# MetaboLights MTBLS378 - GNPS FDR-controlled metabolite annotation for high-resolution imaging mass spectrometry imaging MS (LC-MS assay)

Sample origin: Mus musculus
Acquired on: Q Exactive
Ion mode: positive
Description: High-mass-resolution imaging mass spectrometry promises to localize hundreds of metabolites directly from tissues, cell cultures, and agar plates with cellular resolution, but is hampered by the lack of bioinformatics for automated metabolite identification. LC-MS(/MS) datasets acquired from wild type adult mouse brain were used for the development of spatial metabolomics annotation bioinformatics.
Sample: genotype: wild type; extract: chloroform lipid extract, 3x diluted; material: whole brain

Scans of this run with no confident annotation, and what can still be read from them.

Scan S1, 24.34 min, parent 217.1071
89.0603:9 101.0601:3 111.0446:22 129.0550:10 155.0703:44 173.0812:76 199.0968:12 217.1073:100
[M+H]+ of C10H16O5; best candidate, uncertain: Lactone G (AA-DEG), O=C1CCCCC(=O)OCCOCCO1. A better scan would help confirm this.
Structure candidates for C10H16O5 [M+H]+, most likely first: 58% Lactone G (AA-DEG), O=C1CCCCC(=O)OCCOCCO1; 42% other
Assigned peaks: 89.0603 C4H9O2+; 101.0601 C5H9O2+; 111.0446 C6H7O2+; 129.0550 C6H9O3+ loss of C4H8O2; 155.0703 C8H11O3+ loss of C2H6O2; 173.0812 C8H13O4+ loss of C2H4O; 199.0968 C10H15O4+ loss of H2O; 217.1073 C10H17O5+ (precursor)

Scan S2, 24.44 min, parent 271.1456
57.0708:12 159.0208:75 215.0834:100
Likely formula C14H23O3P ([M+H]+, ion C14H24O3P+). Class: Benzene and substituted derivatives.
Structure candidates for C14H23O3P [M+H]+, most likely first: 19% (2,4-ditert-butylphenyl) dihydrogen phosphite, CC(C)(C)c1ccc(OP(O)O)c(C(C)(C)C)c1; 81% other
Assigned peaks: 57.0708 C4H9+; 159.0208 C6H8O3P+; 215.0834 C10H16O3P+ loss of C4H8

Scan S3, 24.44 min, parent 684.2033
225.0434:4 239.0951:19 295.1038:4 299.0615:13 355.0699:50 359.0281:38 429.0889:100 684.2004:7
Likely siloxane background ion.

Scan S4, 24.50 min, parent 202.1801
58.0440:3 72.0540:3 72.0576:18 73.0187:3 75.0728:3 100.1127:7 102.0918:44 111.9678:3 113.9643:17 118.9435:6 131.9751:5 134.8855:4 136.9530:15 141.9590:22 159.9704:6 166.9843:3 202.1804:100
Composition C11H24NO2+; not identified further.

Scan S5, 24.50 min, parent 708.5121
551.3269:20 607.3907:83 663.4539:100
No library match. Candidate ion formulas, none certain: C44H71NO4P+ 0.13. Neutral losses: C2H7N to 663.4539.

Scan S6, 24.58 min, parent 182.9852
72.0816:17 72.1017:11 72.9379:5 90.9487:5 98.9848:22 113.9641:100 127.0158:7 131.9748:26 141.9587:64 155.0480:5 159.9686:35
Likely inorganic or metal-containing ion.

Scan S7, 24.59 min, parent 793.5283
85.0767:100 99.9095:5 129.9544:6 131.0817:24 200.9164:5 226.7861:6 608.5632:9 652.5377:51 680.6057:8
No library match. Formula: undetermined. Low-mass fragments fit 131.0817 C5H11N2O2+, 85.0767 C4H9N2+.

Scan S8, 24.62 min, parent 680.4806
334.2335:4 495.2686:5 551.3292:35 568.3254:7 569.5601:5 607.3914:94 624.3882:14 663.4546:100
[M+NH4]+ of C42H63O4P; best candidate, uncertain: Tris(2,4-di-tert-butylphenyl)phosphate, CC(C)(C)c1ccc(OP(=O)(Oc2ccc(C(C)(C)C)cc2C(C)(C)C)Oc2ccc(C(C)(C)C)cc2C(C)(C)C)c(C(C)(C)C)c1. A better scan would help confirm this.
Structure candidates for C42H63O4P [M+NH4]+, most likely first: 66% Tris(2,4-di-tert-butylphenyl)phosphate, CC(C)(C)c1ccc(OP(=O)(Oc2ccc(C(C)(C)C)cc2C(C)(C)C)Oc2ccc(C(C)(C)C)cc2C(C)(C)C)c(C(C)(C)C)c1; 34% other
Assigned peaks: 551.3292 C34H48O4P+; 607.3914 C38H56O4P+ loss of C4H11N; 663.4546 C42H64O4P+ loss of NH3

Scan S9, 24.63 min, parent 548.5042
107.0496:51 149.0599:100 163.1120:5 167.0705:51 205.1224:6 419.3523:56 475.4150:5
[M+NH4]+ of C35H62O3; probably Irganox 1076, CCCCCCCCCCCCCCCCCCOC(=O)CCc1cc(C(C)(C)C)c(O)c(C(C)(C)C)c1 or a near isomer. Class: Fatty Acyls.
Structure candidates for C35H62O3 [M+NH4]+, most likely first: 73% Irganox 1076, CCCCCCCCCCCCCCCCCCOC(=O)CCc1cc(C(C)(C)C)c(O)c(C(C)(C)C)c1; 5% octadecyl 3-(2,3-ditert-butyl-4-hydroxyphenyl)propanoate, CCCCCCCCCCCCCCCCCCOC(=O)CCc1ccc(O)c(C(C)(C)C)c1C(C)(C)C; 22% other
Assigned peaks: 107.0496 C7H7O+; 149.0599 C9H9O2+; 163.1120 C11H15O+; 167.0705 C9H11O3+; 205.1224 C13H17O2+; 419.3523 C27H47O3+; 475.4150 C31H55O3+ loss of C4H11N

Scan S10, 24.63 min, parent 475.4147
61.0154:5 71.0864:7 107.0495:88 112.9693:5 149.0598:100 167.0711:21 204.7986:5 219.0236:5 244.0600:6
[M+H]+ of C31H54O3; a weak lead is octadecyl 3-(3-tert-butyl-4-hydroxyphenyl)propanoate, CCCCCCCCCCCCCCCCCCOC(=O)CCc1ccc(O)c(C(C)(C)C)c1 or something close to it.
Structure candidates for C31H54O3 [M+H]+, most likely first: 70% octadecyl 3-(3-tert-butyl-4-hydroxyphenyl)propanoate, CCCCCCCCCCCCCCCCCCOC(=O)CCc1ccc(O)c(C(C)(C)C)c1; 4% tetradecyl 3-(3,5-ditert-butyl-4-hydroxyphenyl)propanoate, CCCCCCCCCCCCCCOC(=O)CCc1cc(C(C)(C)C)c(O)c(C(C)(C)C)c1; 26% other
Assigned peaks: 71.0864 C5H11+; 107.0495 C7H7O+; 149.0598 C9H9O2+; 167.0711 C9H11O3+

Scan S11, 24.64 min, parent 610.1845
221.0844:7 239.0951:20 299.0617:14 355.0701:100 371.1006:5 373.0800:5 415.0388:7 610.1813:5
Likely siloxane background ion.

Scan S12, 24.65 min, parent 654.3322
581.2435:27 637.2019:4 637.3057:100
[M+NH4]+ of C33H50O8P2; best candidate, uncertain: CC(C)(C)c1ccc(OP2(=O)OCC3(CO2)COP(=O)(Oc2ccc(C(C)(C)C)cc2C(C)(C)C)OC3)c(C(C)(C)C)c1. A better scan would help confirm this.
Structure candidates for C33H50O8P2 [M+NH4]+, most likely first: 58% CC(C)(C)c1ccc(OP2(=O)OCC3(CO2)COP(=O)(Oc2ccc(C(C)(C)C)cc2C(C)(C)C)OC3)c(C(C)(C)C)c1; 42% other
Assigned peaks: 581.2435 C29H43O8P2+ loss of C4H11N; 637.3057 C33H51O8P2+ loss of NH3

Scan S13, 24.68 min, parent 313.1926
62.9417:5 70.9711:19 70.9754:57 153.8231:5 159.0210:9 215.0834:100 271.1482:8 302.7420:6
Tentative composition C17H30O3P+. A better scan would help confirm this.
Assigned peaks: 159.0210 C6H8O3P+; 215.0834 C10H16O3P+ loss of C7H14

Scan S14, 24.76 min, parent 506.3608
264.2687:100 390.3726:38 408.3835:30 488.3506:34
Likely the lipid CerP 26:1;O2 (C26H52NO6P, [M+H]+).
Assigned peaks: 264.2687 C18H34N+; 408.3835 C26H50NO2+ loss of H3PO4; 488.3506 C26H51NO5P+ loss of H2O

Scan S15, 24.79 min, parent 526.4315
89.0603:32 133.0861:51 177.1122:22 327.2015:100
Likely formula C27H56O8 ([M+NH4]+, ion C27H60NO8+). Class: Organooxygen compounds.
Assigned peaks: 327.2015 C14H31O8+

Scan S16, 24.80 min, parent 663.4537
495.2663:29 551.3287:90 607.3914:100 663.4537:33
Likely Tris(2,4-di-tert-butylphenyl)phosphate, CC(C)(C)c1ccc(OP(=O)(Oc2ccc(C(C)(C)C)cc2C(C)(C)C)Oc2ccc(C(C)(C)C)cc2C(C)(C)C)c(C(C)(C)C)c1 (C42H63O4P, [M+H]+). Class: Organic phosphoric acids and derivatives.
Structure candidates for C42H63O4P [M+H]+, most likely first: 78% Tris(2,4-di-tert-butylphenyl)phosphate, CC(C)(C)c1ccc(OP(=O)(Oc2ccc(C(C)(C)C)cc2C(C)(C)C)Oc2ccc(C(C)(C)C)cc2C(C)(C)C)c(C(C)(C)C)c1; 22% other
Assigned peaks: 495.2663 C30H40O4P+; 551.3287 C34H48O4P+; 607.3914 C38H56O4P+ loss of C4H8; 663.4537 C42H64O4P+ (precursor)

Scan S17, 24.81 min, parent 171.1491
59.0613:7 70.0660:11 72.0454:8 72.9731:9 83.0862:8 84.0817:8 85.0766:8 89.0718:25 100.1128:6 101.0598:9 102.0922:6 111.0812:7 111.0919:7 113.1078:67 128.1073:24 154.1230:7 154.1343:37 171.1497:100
Likely formula C9H18N2O ([M+H]+, ion C9H19N2O+).
Assigned peaks: 59.0613 C2H7N2+; 70.0660 C4H8N+; 72.0454 C3H6NO+ loss of C6H13N; 83.0862 C6H11+ loss of C3H8N2O; 84.0817 C5H10N+ loss of C4H9NO; 85.0766 C4H9N2+ loss of C5H10O; 89.0718 C3H9N2O+ loss of C6H10; 100.1128 C6H14N+ loss of C3H5NO; 102.0922 C5H12NO+ loss of C4H7N; 111.0812 C7H11O+ loss of C2H8N2; 111.0919 C6H11N2+ loss of C3H8O; 113.1078 C6H13N2+ loss of C3H6O; 128.1073 C7H14NO+ loss of C2H5N; 154.1230 C9H16NO+ loss of NH3; 171.1497 C9H19N2O+ (precursor)

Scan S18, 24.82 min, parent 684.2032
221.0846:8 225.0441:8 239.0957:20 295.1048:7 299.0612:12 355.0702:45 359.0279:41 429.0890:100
Likely siloxane background ion.

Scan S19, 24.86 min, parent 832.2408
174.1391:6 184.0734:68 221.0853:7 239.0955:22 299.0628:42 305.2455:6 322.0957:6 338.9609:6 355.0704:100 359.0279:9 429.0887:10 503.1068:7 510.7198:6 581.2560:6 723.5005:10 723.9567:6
Likely siloxane background ion.

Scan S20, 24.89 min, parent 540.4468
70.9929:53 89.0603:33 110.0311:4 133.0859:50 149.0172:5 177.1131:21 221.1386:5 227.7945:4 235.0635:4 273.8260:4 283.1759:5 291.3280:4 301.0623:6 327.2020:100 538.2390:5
Likely formula C28H58O8 ([M+NH4]+, ion C28H62NO8+).
Structure candidates for C28H58O8 [M+NH4]+, most likely first: 25% CCCCCCCCCCCCCCOCCOCCOCCOCCOCCOCCOCCO; 6% CCCCCCCCCCCCC(C)OCCOCCOCCOCCOCCOCCOCCO (in silico); 69% other
Assigned peaks: 283.1759 C12H27O7+; 327.2020 C14H31O8+

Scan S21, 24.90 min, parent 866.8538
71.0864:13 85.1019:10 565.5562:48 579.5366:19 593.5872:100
Tentative composition C55H112NO5+.
Assigned peaks: 71.0864 C5H11+; 85.1019 C6H13+; 565.5562 C37H73O3+; 593.5872 C39H77O3+

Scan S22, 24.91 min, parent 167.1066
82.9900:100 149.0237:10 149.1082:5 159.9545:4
Tentative composition C10H15O2+. Some main peaks are unassigned, so the spectrum may be mixed.

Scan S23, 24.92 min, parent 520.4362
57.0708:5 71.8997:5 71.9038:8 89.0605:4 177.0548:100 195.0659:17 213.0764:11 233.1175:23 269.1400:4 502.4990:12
Tentative composition C32H58NO4+. A better scan would help confirm this.
Structure candidates for C32H54O4 [M+NH4]+, most likely first: 25% Docosyl trans-ferulate, CCCCCCCCCCCCCCCCCCCCCCOC(=O)C=Cc1ccc(O)c(OC)c1; 3% diethyl 3,6-didecylbenzene-1,2-dicarboxylate, CCCCCCCCCCc1ccc(CCCCCCCCCC)c(C(=O)OCC)c1C(=O)OCC; 72% other
Assigned peaks: 57.0708 C4H9+; 177.0548 C10H9O3+; 195.0659 C10H11O4+; 233.1175 C14H17O3+

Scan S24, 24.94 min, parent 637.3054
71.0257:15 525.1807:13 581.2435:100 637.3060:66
Tentative composition C33H51O8P2+. This ion alone may not settle the call.
Assigned peaks: 525.1807 C25H35O8P2+; 581.2435 C29H43O8P2+ loss of C4H8; 637.3060 C33H51O8P2+ (precursor)

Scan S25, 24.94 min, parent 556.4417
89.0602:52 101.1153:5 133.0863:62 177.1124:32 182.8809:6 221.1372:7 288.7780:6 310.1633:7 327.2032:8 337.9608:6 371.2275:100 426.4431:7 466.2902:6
[M+NH4]+ of C28H58O9; probably Octaethylene glycol monododecyl ether, CCCCCCCCCCCCOCCOCCOCCOCCOCCOCCOCCOCCO or a near isomer.
Structure candidates for C28H58O9 [M+NH4]+, most likely first: 73% Octaethylene glycol monododecyl ether, CCCCCCCCCCCCOCCOCCOCCOCCOCCOCCOCCOCCO; 27% other
Assigned peaks: 89.0602 C4H9O2+; 133.0863 C6H13O3+; 177.1124 C8H17O4+; 371.2275 C16H35O9+
